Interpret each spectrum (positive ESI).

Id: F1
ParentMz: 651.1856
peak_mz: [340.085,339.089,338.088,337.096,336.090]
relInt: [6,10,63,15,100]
Formula candidates: C23H36N2NaO18+, score 0.10. Retention time: 288 s.

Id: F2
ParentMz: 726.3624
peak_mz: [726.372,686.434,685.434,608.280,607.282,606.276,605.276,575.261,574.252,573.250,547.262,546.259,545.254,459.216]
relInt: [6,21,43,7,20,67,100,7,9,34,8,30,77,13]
Formula candidates: C43H52NO9+, score 0.08. Retention time: 669 s.

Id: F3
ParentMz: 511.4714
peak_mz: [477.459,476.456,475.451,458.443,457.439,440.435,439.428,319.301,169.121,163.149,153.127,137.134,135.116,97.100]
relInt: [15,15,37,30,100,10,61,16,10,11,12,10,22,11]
Best ion formula, uncertain: C32H63O4+. Likely class: Fatty Acyls. (p = 0.80). Retention time: 586 s.
Annotated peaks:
475.451: C32H59O2+ (loss of 2 H2O)
457.439: C32H57O+ (loss of 3 H2O)
439.428: C32H55+ (loss of H8O4)
163.149: C12H19+
153.127: C10H17O+
135.116: C10H15+

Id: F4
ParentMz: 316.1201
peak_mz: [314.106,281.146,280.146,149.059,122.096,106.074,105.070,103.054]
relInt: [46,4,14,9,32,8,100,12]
Formula candidates: C17H19ClN3O+, score 0.58. Top candidate: [M+H]+ of C17H18ClN3O. Assuming C17H19ClN3O+: assigned ions: 280.146 C17H18N3O+, 122.096 C8H12N+, 105.070 C8H9+, 103.054 C8H7+. Retention time: 283 s.

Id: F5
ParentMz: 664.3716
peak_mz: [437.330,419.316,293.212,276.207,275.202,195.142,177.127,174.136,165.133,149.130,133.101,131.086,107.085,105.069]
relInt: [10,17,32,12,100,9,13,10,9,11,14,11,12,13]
Low-mass fragments fit 133.101 C10H13+, 131.086 C10H11+, 107.085 C8H11+, 105.069 C8H9+. Retention time: 569 s.

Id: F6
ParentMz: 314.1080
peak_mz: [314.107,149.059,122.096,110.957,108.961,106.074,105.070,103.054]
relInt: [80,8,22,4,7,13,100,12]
[M+H]+ of C16H21Cl2NO; a weak lead is Caracolamide A, O=C(CCCCCC=C(Cl)Cl)NCCc1ccccc1 or something close to it. (p = 0.52). Retention time: 317 s.
Annotated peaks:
314.107: precursor
122.096: C8H12N+
108.961: C3H3Cl2+
105.070: C8H9+
103.054: C8H7+
Possible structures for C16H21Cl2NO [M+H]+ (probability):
Caracolamide A, O=C(CCCCCC=C(Cl)Cl)NCCc1ccccc1 0.38
none of these 0.62

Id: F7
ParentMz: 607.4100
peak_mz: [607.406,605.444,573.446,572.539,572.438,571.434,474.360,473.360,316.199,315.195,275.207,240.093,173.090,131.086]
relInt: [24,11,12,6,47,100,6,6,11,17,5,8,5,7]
Neutral losses: HCl to 571.434. Low-mass fragments fit 131.086 C10H11+. Retention time: 651 s.

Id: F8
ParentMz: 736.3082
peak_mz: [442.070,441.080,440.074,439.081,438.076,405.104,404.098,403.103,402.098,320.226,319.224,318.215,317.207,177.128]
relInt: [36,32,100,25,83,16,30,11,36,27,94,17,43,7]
Formula candidates: C39H50N3O7S2+, score 0.20. Retention time: 380 s.

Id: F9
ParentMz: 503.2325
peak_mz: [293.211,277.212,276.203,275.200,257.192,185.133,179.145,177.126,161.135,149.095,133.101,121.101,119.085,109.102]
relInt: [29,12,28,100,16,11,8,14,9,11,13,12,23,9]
Low-mass fragments fit 133.101 C10H13+, 121.101 C9H13+, 119.085 C9H11+, 109.102 C8H13+. Retention time: 566 s.

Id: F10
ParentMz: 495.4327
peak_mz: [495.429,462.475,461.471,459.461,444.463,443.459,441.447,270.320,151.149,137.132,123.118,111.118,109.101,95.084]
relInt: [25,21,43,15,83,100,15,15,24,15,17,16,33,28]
Low-mass fragments fit 151.149 C11H19+, 137.132 C10H17+, 123.118 C9H15+, 111.118 C8H15+, 109.101 C8H13+. Retention time: 644 s.

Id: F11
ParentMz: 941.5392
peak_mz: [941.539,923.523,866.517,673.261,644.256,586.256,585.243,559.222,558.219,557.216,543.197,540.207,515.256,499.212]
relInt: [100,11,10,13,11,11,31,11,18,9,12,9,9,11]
Neutral losses: H2O to 923.523. Retention time: 742 s.

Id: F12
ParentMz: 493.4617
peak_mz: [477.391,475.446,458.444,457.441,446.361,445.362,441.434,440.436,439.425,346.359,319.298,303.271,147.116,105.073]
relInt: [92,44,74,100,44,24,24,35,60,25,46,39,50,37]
Best ion formula, uncertain: C32H61O3+. Retention time: 586 s.

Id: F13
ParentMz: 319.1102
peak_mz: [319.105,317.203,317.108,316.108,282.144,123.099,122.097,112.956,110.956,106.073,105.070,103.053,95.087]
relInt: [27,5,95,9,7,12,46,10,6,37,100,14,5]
Low-mass fragments fit 122.097 C8H12N+, 105.070 C8H9+. Retention time: 285 s.

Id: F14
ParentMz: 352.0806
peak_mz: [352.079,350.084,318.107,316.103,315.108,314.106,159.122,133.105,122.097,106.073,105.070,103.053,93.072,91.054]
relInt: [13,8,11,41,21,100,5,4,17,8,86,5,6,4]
Neutral losses: HCl to 316.103. Low-mass fragments fit 122.097 C8H12N+, 105.070 C8H9+. Retention time: 323 s.

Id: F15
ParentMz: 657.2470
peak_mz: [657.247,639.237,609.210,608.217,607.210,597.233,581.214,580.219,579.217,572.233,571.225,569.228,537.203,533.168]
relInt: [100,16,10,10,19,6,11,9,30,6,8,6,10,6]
Neutral losses: H2O to 639.237. Retention time: 616 s.

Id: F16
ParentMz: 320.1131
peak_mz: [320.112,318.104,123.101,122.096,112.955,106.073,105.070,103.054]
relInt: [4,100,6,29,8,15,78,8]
Low-mass fragments fit 122.096 C8H12N+, 105.070 C8H9+, 103.054 C8H7+. Retention time: 288 s.

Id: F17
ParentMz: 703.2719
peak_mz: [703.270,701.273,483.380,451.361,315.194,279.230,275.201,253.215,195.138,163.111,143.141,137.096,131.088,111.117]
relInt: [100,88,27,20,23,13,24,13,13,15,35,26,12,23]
Low-mass fragments fit 111.117 C8H15+. Retention time: 543 s.

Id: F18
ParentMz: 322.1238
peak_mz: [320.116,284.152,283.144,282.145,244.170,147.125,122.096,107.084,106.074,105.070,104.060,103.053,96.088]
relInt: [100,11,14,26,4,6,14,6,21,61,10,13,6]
Low-mass fragments fit 147.125 C5H15N4O+, 122.096 C8H12N+, 105.070 C8H9+. Retention time: 272 s.

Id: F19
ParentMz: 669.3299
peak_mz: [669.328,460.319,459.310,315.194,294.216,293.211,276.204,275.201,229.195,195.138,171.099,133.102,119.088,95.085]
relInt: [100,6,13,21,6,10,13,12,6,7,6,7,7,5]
Low-mass fragments fit 133.102 C10H13+, 95.085 C7H11+. Retention time: 569 s.

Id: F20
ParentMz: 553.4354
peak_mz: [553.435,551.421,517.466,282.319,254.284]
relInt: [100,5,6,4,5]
Best ion formula, uncertain: C35H57N2O3+. Retention time: 644 s.

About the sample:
Organism: Cyanobacteria
Instrument: maXis
Study: Cyanobacteria Plate 32 33 34
Keywords: cyanobacterial extracts
